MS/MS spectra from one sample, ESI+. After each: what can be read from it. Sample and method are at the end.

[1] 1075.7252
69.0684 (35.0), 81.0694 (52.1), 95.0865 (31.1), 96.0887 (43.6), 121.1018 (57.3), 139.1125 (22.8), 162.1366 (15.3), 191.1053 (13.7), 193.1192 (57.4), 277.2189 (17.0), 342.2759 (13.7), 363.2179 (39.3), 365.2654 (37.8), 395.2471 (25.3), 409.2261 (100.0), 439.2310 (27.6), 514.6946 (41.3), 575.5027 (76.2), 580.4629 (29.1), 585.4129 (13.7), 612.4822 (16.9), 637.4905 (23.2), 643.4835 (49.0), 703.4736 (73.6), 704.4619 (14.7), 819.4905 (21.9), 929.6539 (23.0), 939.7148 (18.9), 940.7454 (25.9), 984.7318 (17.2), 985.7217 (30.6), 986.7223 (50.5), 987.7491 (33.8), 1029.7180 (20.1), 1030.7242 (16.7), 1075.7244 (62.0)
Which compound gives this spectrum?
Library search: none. No formula scored well. Precursor loses CH2O2 to 1029.7180. By mass alone: 139.1125 C9H15O+, 121.1018 C9H13+, 81.0694 C6H9+. RT 739 s.

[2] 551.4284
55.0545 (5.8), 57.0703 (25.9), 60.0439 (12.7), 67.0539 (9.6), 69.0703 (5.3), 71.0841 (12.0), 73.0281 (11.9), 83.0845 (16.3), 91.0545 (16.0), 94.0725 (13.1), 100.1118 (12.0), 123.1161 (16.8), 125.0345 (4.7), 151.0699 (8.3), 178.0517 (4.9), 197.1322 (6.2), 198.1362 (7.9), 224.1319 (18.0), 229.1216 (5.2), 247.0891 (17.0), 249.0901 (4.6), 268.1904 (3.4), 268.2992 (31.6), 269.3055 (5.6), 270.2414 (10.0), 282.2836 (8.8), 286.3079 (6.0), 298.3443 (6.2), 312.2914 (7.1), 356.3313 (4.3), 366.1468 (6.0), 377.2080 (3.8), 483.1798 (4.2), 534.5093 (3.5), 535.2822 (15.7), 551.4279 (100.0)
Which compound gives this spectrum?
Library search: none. No formula scored well. By mass alone: 125.0345 C5H5N2O2+, 123.1161 C9H15+, 100.1118 C6H14N+, 91.0545 C7H7+, 73.0281 C3H5O2+, 69.0703 C5H9+, 67.0539 C5H7+, 60.0439 C2H6NO+, 57.0703 C4H9+, 55.0545 C4H7+. RT 565 s.

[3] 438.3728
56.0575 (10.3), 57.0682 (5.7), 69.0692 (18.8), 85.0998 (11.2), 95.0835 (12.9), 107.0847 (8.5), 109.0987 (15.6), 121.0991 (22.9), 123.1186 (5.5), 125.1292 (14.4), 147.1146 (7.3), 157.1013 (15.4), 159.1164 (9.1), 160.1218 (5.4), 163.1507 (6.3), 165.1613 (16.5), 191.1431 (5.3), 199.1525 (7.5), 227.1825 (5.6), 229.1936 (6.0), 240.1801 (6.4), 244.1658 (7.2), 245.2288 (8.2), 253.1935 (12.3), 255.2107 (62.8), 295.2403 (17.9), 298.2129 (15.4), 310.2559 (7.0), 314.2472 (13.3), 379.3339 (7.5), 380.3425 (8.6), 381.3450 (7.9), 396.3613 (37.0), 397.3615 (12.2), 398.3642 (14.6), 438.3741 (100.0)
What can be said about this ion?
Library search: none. No formula scored well. Precursor loses C2H2O to 396.3613. By mass alone: 159.1164 C12H15+, 157.1013 C12H13+, 107.0847 C8H11+, 69.0692 C5H9+. RT 756 s.

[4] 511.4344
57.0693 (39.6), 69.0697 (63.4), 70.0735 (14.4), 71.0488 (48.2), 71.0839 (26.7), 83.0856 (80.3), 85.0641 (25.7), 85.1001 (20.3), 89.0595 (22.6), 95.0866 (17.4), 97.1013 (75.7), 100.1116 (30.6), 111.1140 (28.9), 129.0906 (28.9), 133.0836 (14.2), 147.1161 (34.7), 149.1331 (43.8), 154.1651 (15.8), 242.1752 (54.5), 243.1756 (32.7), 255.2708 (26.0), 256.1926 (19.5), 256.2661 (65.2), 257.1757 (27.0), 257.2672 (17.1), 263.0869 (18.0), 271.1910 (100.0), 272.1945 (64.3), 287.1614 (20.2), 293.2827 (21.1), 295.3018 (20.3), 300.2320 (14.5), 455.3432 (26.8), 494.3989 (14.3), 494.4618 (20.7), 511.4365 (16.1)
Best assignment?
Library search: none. No formula scored well. By mass alone: 149.1331 C11H17+, 147.1161 C11H15+, 100.1116 C6H14N+, 97.1013 C7H13+, 89.0595 C4H9O2+, 83.0856 C6H11+, 69.0697 C5H9+, 57.0693 C4H9+. RT 565 s.

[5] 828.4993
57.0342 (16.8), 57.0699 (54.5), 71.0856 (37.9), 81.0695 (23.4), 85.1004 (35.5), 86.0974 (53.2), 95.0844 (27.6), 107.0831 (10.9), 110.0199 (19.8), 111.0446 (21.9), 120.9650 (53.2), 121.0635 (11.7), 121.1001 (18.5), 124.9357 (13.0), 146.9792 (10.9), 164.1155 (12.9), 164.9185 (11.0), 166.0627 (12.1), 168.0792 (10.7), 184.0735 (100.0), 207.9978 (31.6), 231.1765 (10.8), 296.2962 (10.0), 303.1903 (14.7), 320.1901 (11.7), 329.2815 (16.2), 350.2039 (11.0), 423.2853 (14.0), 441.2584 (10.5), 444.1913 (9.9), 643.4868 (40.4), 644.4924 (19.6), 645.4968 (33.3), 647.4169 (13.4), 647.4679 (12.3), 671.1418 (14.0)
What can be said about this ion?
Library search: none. No formula scored well. By mass alone: 111.0446 C6H7O2+, 85.1004 C6H13+, 81.0695 C6H9+, 71.0856 C5H11+, 57.0699 C4H9+, 57.0342 C3H5O+. RT 868 s.

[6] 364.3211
53.0376 (13.2) C4H5+, 55.0543 (25.2) C4H7+, 57.0699 (76.2) C4H9+, 58.0651 (17.8) C3H8N+, 67.0540 (41.1) C5H7+, 70.0659 (39.3) C4H8N+, 71.0846 (17.5) C5H11+, 81.0699 (41.7) C6H9+, 86.0953 (26.2), 91.0535 (64.7) C7H7+, 93.0573 (14.1), 94.0645 (100.0) C6H8N+, 95.0707 (20.6), 96.0798 (47.4) C6H10N+, 97.0858 (10.9), 108.0810 (23.9) C7H10N+, 120.0804 (37.0) C8H10N+, 121.0635 (17.5), 121.1013 (26.9) C9H13+, 122.0961 (92.5) C8H12N+, 128.1070 (13.5) C7H14NO+, 134.0955 (33.1) C9H12N+, 135.1162 (31.5) C10H15+, 136.0760 (11.7) C8H10NO+, 137.0827 (48.8) C8H11NO+•, 140.0679 (35.1), 147.1125 (20.2), 150.0891 (12.7), 156.0935 (16.6) C12H12+•, 157.0967 (14.5), 171.0656 (16.5), 172.0847 (11.0), 173.0955 (11.5) C12H13O+, 318.3129 (16.0), 346.3066 (17.6), 350.2238 (34.2)
Best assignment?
The ion is C23H42NO2+. This scan alone may not settle the call. (p = 0.97). RT 561 s.

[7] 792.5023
57.0341 (36.1) C3H5O+, 57.0702 (16.1) C4H9+, 71.0863 (25.7) C5H11+, 85.1001 (16.8) C6H13+, 86.0955 (11.3) C5H12N+, 133.0844 (5.9), 169.1944 (6.9) C12H25+, 184.0711 (25.8), 225.2556 (12.0), 263.2720 (7.8) C19H35+, 281.2828 (10.9) C19H37O+, 282.2896 (7.4), 283.2878 (9.2), 317.8471 (7.9), 354.2416 (10.6), 364.2122 (6.2) C20H30NO5+, 366.8292 (5.7), 534.4279 (10.8) C29H61NO5P+, 559.0555 (8.3), 575.4675 (85.2) C36H63O5+, 576.4702 (43.4), 577.4626 (10.4) C39H61O3+, 577.4852 (7.5), 578.5070 (5.9), 589.4811 (6.7) C37H65O5+, 596.3046 (15.1), 607.4940 (100.0) C37H67O6+, 608.4979 (33.5), 609.5005 (12.1), 749.9155 (7.9), 753.9717 (9.5), 760.4740 (28.5) C39H71NO11P+ (loss of CH4O), 761.4106 (7.5), 761.4728 (25.5), 762.4710 (12.0) C39H71O12P+•, 792.5012 (11.9) C40H75NO12P+ (precursor)
What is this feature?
C40H75NO12P+; most likely C40H74NO12P as [M+H]+. No structure assigned. (p = 0.81). RT 889 s.

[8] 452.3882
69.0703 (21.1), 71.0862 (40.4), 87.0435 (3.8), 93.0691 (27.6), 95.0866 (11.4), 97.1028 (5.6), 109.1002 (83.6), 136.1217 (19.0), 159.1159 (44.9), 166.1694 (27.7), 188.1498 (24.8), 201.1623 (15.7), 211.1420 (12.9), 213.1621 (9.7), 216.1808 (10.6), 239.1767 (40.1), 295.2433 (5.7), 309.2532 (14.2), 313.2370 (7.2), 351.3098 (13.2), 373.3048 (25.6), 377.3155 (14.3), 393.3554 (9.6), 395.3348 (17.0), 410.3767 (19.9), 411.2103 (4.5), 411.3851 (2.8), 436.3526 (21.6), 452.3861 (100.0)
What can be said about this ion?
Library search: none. Formula candidates: C31H50NO+ (38% of fragment height). Precursor loses C2H2O to 410.3767. By mass alone: 159.1159 C12H15+, 109.1002 C8H13+, 93.0691 C7H9+, 71.0862 C5H11+, 69.0703 C5H9+. RT 787 s.

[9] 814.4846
55.0544 (2.0), 57.0337 (2.2), 57.0692 (2.9), 71.0854 (6.3) C5H11+, 86.0971 (5.1) C5H12N+, 184.0732 (100.0), 185.0759 (10.2), 186.0782 (2.5), 629.4729 (15.0), 630.4761 (10.0), 631.4827 (2.7)
Identity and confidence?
Ion formula probably C40H74NNaO12P+. (p = 0.81). RT 874 s.

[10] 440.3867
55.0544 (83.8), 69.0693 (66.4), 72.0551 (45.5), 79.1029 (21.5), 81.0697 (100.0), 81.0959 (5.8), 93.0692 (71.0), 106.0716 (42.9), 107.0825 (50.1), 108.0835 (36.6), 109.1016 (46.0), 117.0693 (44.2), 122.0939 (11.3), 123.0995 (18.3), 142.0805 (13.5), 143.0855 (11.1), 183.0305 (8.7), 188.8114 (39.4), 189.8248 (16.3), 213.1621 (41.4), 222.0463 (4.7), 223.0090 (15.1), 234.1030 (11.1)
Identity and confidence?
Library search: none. Formula candidates: C30H50NO+ (47% of fragment height). By mass alone: 143.0855 C11H11+, 117.0693 C9H9+, 109.1016 C8H13+, 93.0692 C7H9+, 81.0697 C6H9+, 72.0551 C2H6N3+, 69.0693 C5H9+, 55.0544 C4H7+. RT 827 s.

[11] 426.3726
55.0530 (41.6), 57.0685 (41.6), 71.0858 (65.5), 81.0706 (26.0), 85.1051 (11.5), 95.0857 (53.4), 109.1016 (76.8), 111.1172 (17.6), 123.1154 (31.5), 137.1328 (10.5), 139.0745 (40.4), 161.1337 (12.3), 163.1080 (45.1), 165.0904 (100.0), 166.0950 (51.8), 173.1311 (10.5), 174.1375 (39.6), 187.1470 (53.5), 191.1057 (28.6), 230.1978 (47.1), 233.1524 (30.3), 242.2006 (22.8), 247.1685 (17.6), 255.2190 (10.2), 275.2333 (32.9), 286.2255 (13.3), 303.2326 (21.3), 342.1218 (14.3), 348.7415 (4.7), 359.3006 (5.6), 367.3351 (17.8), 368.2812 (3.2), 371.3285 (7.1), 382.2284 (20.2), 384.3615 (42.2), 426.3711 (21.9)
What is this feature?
Ion formula probably C29H48NO+. This scan alone may not settle the call. RT 793 s.

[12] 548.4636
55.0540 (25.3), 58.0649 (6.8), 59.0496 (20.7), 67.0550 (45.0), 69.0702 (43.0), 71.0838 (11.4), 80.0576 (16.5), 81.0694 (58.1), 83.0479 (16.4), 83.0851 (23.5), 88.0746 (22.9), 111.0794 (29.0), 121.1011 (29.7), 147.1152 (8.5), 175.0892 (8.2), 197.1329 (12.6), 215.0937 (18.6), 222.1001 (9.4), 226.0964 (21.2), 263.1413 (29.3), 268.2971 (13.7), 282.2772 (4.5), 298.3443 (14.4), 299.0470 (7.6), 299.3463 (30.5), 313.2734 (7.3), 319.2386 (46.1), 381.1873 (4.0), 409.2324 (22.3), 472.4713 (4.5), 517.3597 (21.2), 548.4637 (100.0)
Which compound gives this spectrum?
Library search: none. No formula scored well. By mass alone: 121.1011 C9H13+, 83.0851 C6H11+, 81.0694 C6H9+, 69.0702 C5H9+, 67.0550 C5H7+, 59.0496 C3H7O+, 58.0649 C3H8N+, 55.0540 C4H7+. RT 584 s.

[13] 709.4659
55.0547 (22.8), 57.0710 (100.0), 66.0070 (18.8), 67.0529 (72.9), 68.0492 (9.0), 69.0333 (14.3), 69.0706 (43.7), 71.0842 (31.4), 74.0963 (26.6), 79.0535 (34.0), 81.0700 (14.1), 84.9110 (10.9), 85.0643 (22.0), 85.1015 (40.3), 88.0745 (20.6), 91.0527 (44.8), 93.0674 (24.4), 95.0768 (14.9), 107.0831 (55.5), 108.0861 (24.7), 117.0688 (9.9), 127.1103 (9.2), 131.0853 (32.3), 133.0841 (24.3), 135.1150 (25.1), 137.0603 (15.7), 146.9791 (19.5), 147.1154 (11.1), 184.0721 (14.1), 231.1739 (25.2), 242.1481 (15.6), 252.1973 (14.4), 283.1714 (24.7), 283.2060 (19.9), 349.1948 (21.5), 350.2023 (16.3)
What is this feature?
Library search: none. No formula scored well. By mass alone: 137.0603 C8H9O2+, 131.0853 C10H11+, 85.1015 C6H13+, 81.0700 C6H9+, 79.0535 C6H7+, 74.0963 C4H12N+, 69.0706 C5H9+, 68.0492 C4H6N+, 55.0547 C4H7+. RT 557 s.

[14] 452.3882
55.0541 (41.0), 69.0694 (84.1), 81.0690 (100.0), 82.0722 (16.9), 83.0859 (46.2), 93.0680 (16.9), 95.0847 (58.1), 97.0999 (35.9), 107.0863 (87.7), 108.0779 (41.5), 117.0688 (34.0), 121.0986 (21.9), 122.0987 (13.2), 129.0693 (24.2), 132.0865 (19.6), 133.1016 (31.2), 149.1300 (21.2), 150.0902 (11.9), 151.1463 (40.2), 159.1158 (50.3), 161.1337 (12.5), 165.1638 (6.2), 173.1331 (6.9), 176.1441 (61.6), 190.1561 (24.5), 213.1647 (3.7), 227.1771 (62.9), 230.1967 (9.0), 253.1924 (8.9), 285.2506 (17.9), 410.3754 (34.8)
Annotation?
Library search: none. Formula candidates: C31H50NO+ (51% of fragment height). Top candidate: [M+H]+ of C31H49NO. If C31H50NO+: fragments: 176.1441 C12H18N+, 173.1331 C13H17+, 165.1638 C12H21+, 159.1158 C12H15+, 133.1016 C10H13+, 129.0693 C10H9+, 117.0688 C9H9+, 107.0863 C8H11+, 95.0847 C7H11+, 83.0859 C6H11+, 81.0690 C6H9+, 69.0694 C5H9+, 55.0541 C4H7+. RT 764 s.

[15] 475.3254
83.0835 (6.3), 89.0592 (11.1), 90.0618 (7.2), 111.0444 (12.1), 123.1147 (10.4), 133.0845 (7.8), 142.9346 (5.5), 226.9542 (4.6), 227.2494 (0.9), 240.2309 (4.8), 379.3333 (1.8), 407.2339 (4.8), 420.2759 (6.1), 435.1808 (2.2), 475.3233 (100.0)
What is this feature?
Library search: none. No formula scored well. By mass alone: 111.0444 C6H7O2+, 89.0592 C4H9O2+. RT 854 s.

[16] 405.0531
65.0386 (7.1) C5H5+, 69.0705 (5.4) C5H9+, 77.0392 (7.0) C6H5+, 108.0016 (9.6), 120.0561 (9.4), 121.0489 (3.5), 122.9731 (3.4), 123.1182 (7.0), 128.0540 (8.1), 132.0826 (4.8), 139.0544 (8.6) C11H7+, 141.0708 (32.5), 142.9710 (10.6) C6H4ClS+, 152.0626 (21.2) C12H8+•, 153.0610 (4.9), 171.0239 (3.4), 171.1069 (3.9), 172.0336 (8.1), 179.9346 (3.6), 182.1078 (5.5), 184.0338 (100.0) C12H8S+•, 185.0406 (43.6), 186.0293 (7.9), 186.0480 (24.4), 186.1028 (3.4), 189.0226 (5.1), 203.9393 (5.3), 215.0005 (4.4), 217.9913 (3.7), 218.0166 (7.3), 219.0032 (20.9) C12H8ClS+, 219.9907 (15.0), 221.0000 (4.5), 260.0679 (11.8), 346.1793 (5.1), 359.1632 (4.1)
Which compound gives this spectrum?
Ion formula probably C24H18ClS2+. (p = 0.75). RT 857 s.

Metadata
Species: Tunicata
MS platform: 6545 Q-TOF LC/MS
Preparation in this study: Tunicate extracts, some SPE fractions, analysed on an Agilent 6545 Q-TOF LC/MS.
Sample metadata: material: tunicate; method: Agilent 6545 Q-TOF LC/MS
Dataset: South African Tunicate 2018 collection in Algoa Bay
